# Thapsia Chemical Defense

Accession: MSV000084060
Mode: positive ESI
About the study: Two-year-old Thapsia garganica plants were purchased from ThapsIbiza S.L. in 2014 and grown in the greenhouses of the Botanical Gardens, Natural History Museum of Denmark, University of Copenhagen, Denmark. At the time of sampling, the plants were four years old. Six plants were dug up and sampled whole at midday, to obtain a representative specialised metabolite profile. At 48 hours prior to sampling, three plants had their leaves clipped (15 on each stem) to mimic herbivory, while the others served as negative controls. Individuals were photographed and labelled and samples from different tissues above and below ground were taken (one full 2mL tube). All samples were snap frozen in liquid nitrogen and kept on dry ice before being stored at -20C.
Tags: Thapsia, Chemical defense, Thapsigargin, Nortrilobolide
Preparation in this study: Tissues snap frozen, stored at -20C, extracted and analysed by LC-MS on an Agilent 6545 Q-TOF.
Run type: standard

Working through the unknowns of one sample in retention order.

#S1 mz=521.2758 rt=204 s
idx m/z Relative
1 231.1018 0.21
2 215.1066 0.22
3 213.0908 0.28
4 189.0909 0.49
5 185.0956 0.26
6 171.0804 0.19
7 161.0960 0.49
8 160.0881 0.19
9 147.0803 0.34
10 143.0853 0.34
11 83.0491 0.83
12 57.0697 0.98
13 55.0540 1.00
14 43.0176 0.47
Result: Best ion formula, uncertain: C28H41O9+. (p = 0.78).
Peaks: 43.0176 C2H3O+; 55.0540 C4H7+; 57.0697 C4H9+; 83.0491 C5H7O+; 143.0853 C11H11+; 147.0803 C10H11O+; 160.0881 C11H12O+•; 161.0960 C11H13O+; 171.0804 C12H11O+; 185.0956 C13H13O+; 189.0909 C12H13O2+; 213.0908 C14H13O2+; 215.1066 C14H15O2+; 231.1018 C14H15O3+

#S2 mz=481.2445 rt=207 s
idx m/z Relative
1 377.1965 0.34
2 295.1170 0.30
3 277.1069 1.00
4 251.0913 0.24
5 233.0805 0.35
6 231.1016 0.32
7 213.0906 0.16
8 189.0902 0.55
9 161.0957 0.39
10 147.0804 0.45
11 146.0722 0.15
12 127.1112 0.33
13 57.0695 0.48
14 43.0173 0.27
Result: Best ion formula, uncertain: C25H37O9+. Possibly formed in the source. (p = 0.78).
Peaks: 43.0173 C2H3O+; 57.0695 C4H9+; 127.1112 C8H15O+; 146.0722 C10H10O+•; 147.0804 C10H11O+; 161.0957 C11H13O+; 189.0902 C12H13O2+; 213.0906 C14H13O2+; 231.1016 C14H15O3+; 233.0805 C13H13O4+; 251.0913 C13H15O5+; 277.1069 C15H17O5+; 295.1170 C15H19O6+ (loss of C10H18O3); 377.1965 C21H29O6+ (loss of C4H8O3)

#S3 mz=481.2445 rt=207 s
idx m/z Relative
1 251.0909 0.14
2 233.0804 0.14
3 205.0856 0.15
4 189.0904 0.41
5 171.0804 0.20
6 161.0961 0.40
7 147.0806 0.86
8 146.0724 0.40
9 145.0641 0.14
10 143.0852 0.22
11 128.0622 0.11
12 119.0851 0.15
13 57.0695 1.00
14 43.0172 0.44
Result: Best ion formula, uncertain: C25H37O9+. (p = 0.56).
Peaks: 43.0172 C2H3O+; 57.0695 C4H9+; 119.0851 C9H11+; 128.0622 C10H8+•; 143.0852 C11H11+; 145.0641 C10H9O+; 146.0724 C10H10O+•; 147.0806 C10H11O+; 161.0961 C11H13O+; 171.0804 C12H11O+; 189.0904 C12H13O2+; 205.0856 C12H13O3+; 233.0804 C13H13O4+; 251.0909 C13H15O5+

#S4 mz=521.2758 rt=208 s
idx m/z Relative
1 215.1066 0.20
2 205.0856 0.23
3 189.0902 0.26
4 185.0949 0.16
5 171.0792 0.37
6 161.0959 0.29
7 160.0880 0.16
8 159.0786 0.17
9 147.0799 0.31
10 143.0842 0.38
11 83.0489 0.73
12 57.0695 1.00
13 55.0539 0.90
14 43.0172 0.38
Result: Best ion formula, uncertain: C28H41O9+. (p = 0.78).
Peaks: 43.0172 C2H3O+; 55.0539 C4H7+; 57.0695 C4H9+; 83.0489 C5H7O+; 143.0842 C11H11+; 147.0799 C10H11O+; 160.0880 C11H12O+•; 161.0959 C11H13O+; 171.0792 C12H11O+; 185.0949 C13H13O+; 189.0902 C12H13O2+; 205.0856 C12H13O3+; 215.1066 C14H15O2+

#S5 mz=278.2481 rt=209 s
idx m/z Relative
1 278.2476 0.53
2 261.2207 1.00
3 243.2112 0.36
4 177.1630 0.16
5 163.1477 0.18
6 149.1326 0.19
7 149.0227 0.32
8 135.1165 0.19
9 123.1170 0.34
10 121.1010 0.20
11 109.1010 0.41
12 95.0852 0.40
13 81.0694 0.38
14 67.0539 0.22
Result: Likely the lipid FA 18:3 amide (C18H31NO, [M+H]+). (p = 0.73).
Peaks: 67.0539 C5H7+; 81.0694 C6H9+ (loss of C12H23NO); 95.0852 C7H11+ (loss of C11H21NO); 109.1010 C8H13+ (loss of C10H19NO); 121.1010 C9H13+ (loss of C9H19NO); 123.1170 C9H15+ (loss of C9H17NO); 135.1165 C10H15+ (loss of C8H17NO); 149.1326 C11H17+ (loss of C7H15NO); 163.1477 C12H19+ (loss of C6H13NO); 177.1630 C13H21+ (loss of C5H11NO); 243.2112 C18H27+ (loss of H2O + NH3); 261.2207 C18H29O+ (loss of NH3); 278.2476 C18H32NO+ precursor

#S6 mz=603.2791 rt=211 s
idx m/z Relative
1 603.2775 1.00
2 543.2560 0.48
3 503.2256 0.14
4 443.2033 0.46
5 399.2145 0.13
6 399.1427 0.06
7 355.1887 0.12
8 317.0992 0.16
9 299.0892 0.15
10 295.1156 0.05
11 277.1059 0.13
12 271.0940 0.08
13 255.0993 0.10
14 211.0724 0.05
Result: Tentatively CC=C(C)C(=O)OC1C(C)=C2C(C1OC(=O)CCCCCCC)C(C)(OC(C)=O)CC(O)C1(O)C2OC(=O)C1(C)O (C30H44O11, [M+Na]+). (p = 0.60).
Ranked candidates for C30H44O11 [M+Na]+: CC=C(C)C(=O)OC1C(C)=C2C(C1OC(=O)CCCCCCC)C(C)(OC(C)=O)CC(O)C1(O)C2OC(=O)C1(C)O: 60%; CC=C(C)C(=O)OC1C(C)=C2C(C1OC(=O)CCCCCCC)C(C)(OC(C)=O)CC1OC(=O)C(C)(O)C1(O)C2O: 7%; not listed: 33%
Peaks: 211.0724 C12H12NaO2+; 399.1427 C20H24NaO7+; 543.2560 C28H40NaO9+ (loss of C2H4O2); 603.2775 C30H44NaO11+ precursor

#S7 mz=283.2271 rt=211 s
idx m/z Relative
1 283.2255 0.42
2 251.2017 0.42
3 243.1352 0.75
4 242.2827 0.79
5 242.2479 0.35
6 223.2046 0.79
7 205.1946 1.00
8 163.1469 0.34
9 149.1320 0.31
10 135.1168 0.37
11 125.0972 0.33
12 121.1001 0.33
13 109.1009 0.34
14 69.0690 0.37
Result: Best ion formula, uncertain: C17H31O3+. (p = 0.90).
Peaks: 69.0690 C5H9+; 109.1009 C8H13+ (loss of C9H18O3); 121.1001 C9H13+ (loss of C8H18O3); 135.1168 C10H15+ (loss of C7H16O3); 149.1320 C11H17+ (loss of C6H14O3); 163.1469 C12H19+ (loss of C5H12O3); 205.1946 C15H25+ (loss of C2H6O3); 223.2046 C15H27O+ (loss of C2H4O2); 251.2017 C16H27O2+ (loss of CH4O); 283.2255 C17H31O3+ precursor

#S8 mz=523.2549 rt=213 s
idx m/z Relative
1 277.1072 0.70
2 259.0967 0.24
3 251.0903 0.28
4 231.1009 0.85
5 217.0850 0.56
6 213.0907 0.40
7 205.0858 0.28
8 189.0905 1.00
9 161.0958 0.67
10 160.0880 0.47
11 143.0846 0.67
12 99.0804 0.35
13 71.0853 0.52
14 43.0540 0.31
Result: Likely formula C27H38O10 ([M+H]+, ion C27H39O10+). (p = 0.70).
Peaks: 43.0540 C3H7+; 71.0853 C5H11+; 99.0804 C6H11O+; 143.0846 C11H11+; 160.0880 C11H12O+•; 161.0958 C11H13O+; 189.0905 C12H13O2+; 205.0858 C12H13O3+; 213.0907 C14H13O2+; 217.0850 C13H13O3+; 231.1009 C14H15O3+; 251.0903 C13H15O5+; 259.0967 C15H15O4+; 277.1072 C15H17O5+

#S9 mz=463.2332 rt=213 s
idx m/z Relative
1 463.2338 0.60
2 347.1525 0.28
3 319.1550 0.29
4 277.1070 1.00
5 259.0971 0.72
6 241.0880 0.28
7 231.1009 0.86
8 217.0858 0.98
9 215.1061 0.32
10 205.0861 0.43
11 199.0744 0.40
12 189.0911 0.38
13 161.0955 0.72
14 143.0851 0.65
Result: Best ion formula, uncertain: C25H35O8+. A better scan would help confirm this. (p = 0.79).
Peaks: 143.0851 C11H11+; 161.0955 C11H13O+; 189.0911 C12H13O2+; 199.0744 C13H11O2+; 205.0861 C12H13O3+; 215.1061 C14H15O2+; 217.0858 C13H13O3+; 231.1009 C14H15O3+; 259.0971 C15H15O4+; 277.1070 C15H17O5+ (loss of C10H18O3); 319.1550 C18H23O5+ (loss of C7H12O3); 463.2338 C25H35O8+ precursor

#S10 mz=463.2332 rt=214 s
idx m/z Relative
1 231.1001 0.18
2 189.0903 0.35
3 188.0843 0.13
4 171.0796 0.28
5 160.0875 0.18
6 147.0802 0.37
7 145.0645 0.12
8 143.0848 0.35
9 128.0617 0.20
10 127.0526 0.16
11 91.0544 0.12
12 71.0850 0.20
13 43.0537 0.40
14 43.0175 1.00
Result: Best ion formula, uncertain: C25H35O8+. A better scan would help confirm this. (p = 0.77).
Peaks: 43.0175 C2H3O+; 43.0537 C3H7+; 71.0850 C5H11+; 91.0544 C7H7+; 128.0617 C10H8+•; 143.0848 C11H11+; 145.0645 C10H9O+; 147.0802 C10H11O+; 160.0875 C11H12O+•; 171.0796 C12H11O+; 189.0903 C12H13O2+; 231.1001 C14H15O3+

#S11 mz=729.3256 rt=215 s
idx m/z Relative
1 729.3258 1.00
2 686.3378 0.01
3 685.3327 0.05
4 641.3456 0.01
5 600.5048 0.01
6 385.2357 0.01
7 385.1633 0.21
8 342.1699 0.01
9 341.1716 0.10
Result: Losses from the precursor: CO2 to 685.3327. Candidate ion formulas, none certain: C42H49O11+, score 0.33.

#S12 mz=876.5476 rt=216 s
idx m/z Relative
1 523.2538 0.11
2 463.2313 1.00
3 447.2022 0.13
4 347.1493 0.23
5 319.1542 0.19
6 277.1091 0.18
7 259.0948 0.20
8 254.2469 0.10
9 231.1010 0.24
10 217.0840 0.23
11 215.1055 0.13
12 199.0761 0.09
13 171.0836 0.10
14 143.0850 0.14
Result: By mass alone: 143.0850 C11H11+.

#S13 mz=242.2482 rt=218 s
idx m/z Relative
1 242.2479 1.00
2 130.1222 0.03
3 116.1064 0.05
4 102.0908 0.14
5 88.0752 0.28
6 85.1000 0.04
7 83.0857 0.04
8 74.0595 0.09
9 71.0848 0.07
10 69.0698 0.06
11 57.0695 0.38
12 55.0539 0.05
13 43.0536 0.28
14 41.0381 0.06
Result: Tentatively Pentadecanamide, CCCCCCCCCCCCCCC(N)=O or a related isomer (C15H31NO, [M+H]+). (p = 0.51).
Ranked candidates for C15H31NO [M+H]+: Pentadecanamide, CCCCCCCCCCCCCCC(N)=O: 51%; not listed: 49%
Peaks: 41.0381 C3H5+; 43.0536 C3H7+ (loss of C12H25NO); 55.0539 C4H7+ (loss of C11H25NO); 57.0695 C4H9+ (loss of C11H23NO); 69.0698 C5H9+ (loss of C10H23NO); 71.0848 C5H11+ (loss of C10H21NO); 74.0595 C3H8NO+ (loss of C12H24); 83.0857 C6H11+ (loss of C9H21NO); 85.1000 C6H13+ (loss of C9H19NO); 88.0752 C4H10NO+ (loss of C11H22); 102.0908 C5H12NO+ (loss of C10H20); 116.1064 C6H14NO+ (loss of C9H18); 130.1222 C7H16NO+ (loss of C8H16); 242.2479 C15H32NO+ precursor

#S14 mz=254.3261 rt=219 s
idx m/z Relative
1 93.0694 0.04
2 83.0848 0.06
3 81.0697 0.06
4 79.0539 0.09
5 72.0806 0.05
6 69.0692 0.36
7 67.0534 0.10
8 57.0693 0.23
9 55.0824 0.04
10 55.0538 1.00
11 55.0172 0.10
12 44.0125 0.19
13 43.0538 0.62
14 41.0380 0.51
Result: By mass alone: 43.0538 C3H7+, 41.0380 C3H5+.

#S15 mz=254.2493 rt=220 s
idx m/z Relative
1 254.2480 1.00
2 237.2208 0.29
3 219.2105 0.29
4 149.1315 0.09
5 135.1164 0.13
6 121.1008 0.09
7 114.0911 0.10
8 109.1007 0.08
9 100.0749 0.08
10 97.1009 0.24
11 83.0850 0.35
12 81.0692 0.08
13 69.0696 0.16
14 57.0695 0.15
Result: Likely formula C16H31NO ([M+H]+, ion C16H32NO+). (p = 0.75).
Peaks: 57.0695 C4H9+ (loss of C12H23NO); 69.0696 C5H9+ (loss of C11H23NO); 81.0692 C6H9+ (loss of C10H23NO); 83.0850 C6H11+ (loss of C10H21NO); 97.1009 C7H13+ (loss of C9H19NO); 100.0749 C5H10NO+ (loss of C11H22); 109.1007 C8H13+ (loss of C8H19NO); 114.0911 C6H12NO+ (loss of C10H20); 121.1008 C9H13+ (loss of C7H19NO); 135.1164 C10H15+ (loss of C6H17NO); 219.2105 C16H27+ (loss of H2O + NH3); 237.2208 C16H29O+ (loss of NH3); 254.2480 C16H32NO+ precursor
